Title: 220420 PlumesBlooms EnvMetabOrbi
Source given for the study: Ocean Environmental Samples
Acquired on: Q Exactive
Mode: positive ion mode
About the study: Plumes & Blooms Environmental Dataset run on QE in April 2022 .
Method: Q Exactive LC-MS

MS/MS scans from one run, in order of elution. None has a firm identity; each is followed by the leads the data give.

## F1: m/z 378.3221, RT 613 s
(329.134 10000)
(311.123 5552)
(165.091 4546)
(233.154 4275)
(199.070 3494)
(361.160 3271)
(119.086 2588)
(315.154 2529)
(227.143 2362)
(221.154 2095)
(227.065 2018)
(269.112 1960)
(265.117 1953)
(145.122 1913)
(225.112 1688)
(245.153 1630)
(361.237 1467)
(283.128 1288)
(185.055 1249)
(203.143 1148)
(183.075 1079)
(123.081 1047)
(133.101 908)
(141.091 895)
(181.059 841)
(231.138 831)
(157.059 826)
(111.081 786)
Best ion formula, uncertain: C20H44NO5+. This ion alone may not settle the call. Much of the strong signal is not assigned to this ion.

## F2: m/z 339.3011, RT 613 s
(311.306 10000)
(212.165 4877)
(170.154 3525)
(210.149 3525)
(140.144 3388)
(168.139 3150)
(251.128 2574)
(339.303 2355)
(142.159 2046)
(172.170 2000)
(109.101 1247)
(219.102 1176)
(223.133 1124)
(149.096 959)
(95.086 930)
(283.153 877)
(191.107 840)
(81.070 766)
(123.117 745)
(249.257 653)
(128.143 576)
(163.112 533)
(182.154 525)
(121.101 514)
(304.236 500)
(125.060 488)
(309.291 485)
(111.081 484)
Ion C20H39N2O2+, likely [M+H]+ of C20H38N2O2; structure open. (p = 0.83).
Assigned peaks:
  339.303 C20H39N2O2+ (precursor)
  311.306 C19H39N2O+ (loss of CO)
  309.291 C19H37N2O+ (loss of CH2O)
  249.257 C18H33+ (loss of C2H6N2O2)
  212.165 C12H22NO2+
  210.149 C12H20NO2+
  182.154 C11H20NO+
  172.170 C10H22NO+
  170.154 C10H20NO+
  168.139 C10H18NO+
  163.112 C11H15O+
  149.096 C10H13O+
  142.159 C9H20N+
  140.144 C9H18N+
  128.143 C8H18N+
  125.060 C7H9O2+
  123.117 C9H15+
  121.101 C9H13+
  111.081 C7H11O+
  109.101 C8H13+
  95.086 C7H11+
  81.070 C6H9+

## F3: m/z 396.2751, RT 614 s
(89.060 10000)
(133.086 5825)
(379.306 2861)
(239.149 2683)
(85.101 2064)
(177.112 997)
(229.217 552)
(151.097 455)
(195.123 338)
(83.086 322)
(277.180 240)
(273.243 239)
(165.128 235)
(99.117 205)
Ion C22H38NO5+, likely [M+NH4]+ of C22H34O5; structure open. (p = 0.86).
Assigned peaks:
  229.217 C14H29O2+
  151.097 C6H15O4+
  85.101 C6H13+

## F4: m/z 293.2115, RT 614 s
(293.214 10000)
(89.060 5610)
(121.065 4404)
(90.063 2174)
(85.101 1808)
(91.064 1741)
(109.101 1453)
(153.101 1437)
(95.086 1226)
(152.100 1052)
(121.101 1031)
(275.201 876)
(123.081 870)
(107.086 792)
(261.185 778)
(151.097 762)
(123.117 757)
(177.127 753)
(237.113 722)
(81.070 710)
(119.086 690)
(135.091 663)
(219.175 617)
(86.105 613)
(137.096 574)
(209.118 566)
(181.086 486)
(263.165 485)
Mass differences fit H2O to 275.201, CH4O to 261.185. Low-mass fragments fit 137.096 C9H13O+, 123.117 C9H15+, 123.081 C8H11O+, 121.101 C9H13+, 121.065 C8H9O+, 119.086 C9H11+, 109.101 C8H13+, 107.086 C8H11+, 95.086 C7H11+, 89.060 C4H9O2+, 85.101 C6H13+, 81.070 C6H9+.

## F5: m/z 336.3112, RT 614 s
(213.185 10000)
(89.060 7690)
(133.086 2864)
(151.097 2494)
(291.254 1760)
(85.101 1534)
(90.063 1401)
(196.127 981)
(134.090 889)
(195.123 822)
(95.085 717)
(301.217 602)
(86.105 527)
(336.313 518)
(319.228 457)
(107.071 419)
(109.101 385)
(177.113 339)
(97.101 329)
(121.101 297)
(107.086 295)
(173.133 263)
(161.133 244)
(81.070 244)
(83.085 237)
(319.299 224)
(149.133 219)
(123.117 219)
The ion is C18H42NO4+. Likely class: Organooxygen compounds. (p = 0.99).
Assigned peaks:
  336.313 C18H42NO4+ (precursor)
  291.254 C16H35O4+ (loss of C2H7N)
  151.097 C6H15O4+
  107.071 C4H11O3+
  95.085 C7H11+
  85.101 C6H13+

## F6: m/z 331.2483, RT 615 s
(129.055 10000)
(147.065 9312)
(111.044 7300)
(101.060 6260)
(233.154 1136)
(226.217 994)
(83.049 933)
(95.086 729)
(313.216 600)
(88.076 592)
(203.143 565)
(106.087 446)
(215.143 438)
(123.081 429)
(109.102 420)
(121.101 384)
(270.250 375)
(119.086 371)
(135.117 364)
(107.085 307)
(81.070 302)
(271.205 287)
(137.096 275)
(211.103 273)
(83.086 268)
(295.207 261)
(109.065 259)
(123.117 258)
[M+H]+ of C18H34O5; a weak lead is 1-O-decyl 6-O-(2-hydroxyethyl) hexanedioate, CCCCCCCCCCOC(=O)CCCCC(=O)OCCO or something close to it. (p = 0.51).
Assigned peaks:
  233.154 C15H21O2+ (loss of C3H14O3)
  215.143 C15H19O+
  147.065 C6H11O4+
  129.055 C6H9O3+
  123.081 C8H11O+
  111.044 C6H7O2+
  109.102 C8H13+
  101.060 C5H9O2+
  95.086 C7H11+
  83.049 C5H7O+

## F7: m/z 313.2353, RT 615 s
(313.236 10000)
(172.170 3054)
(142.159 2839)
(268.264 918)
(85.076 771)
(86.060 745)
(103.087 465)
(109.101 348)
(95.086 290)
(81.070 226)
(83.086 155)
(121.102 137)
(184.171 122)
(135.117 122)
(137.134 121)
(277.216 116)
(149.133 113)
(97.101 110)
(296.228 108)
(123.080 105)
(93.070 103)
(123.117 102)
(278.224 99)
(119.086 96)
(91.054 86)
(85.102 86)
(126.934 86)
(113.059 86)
Low-mass fragments fit 142.159 C9H20N+, 109.101 C8H13+, 103.087 C4H11N2O+, 95.086 C7H11+, 86.060 C4H8NO+, 85.076 C4H9N2+, 83.086 C6H11+, 81.070 C6H9+.

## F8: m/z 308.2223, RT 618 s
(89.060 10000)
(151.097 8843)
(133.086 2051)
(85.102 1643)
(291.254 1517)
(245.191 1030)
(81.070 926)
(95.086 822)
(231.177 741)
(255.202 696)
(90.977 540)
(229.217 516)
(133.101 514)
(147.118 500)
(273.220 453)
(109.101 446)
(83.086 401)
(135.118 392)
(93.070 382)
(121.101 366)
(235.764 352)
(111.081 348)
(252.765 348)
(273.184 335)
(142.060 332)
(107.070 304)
Best ion formula, uncertain: C18H30NO3+. A better scan would help confirm this. (p = 0.80).
Assigned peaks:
  245.191 C17H25O+ (loss of CH5NO2)
  147.118 C11H15+
  133.101 C10H13+
  109.101 C8H13+
  95.086 C7H11+
  85.102 C6H13+
  83.086 C6H11+
  81.070 C6H9+
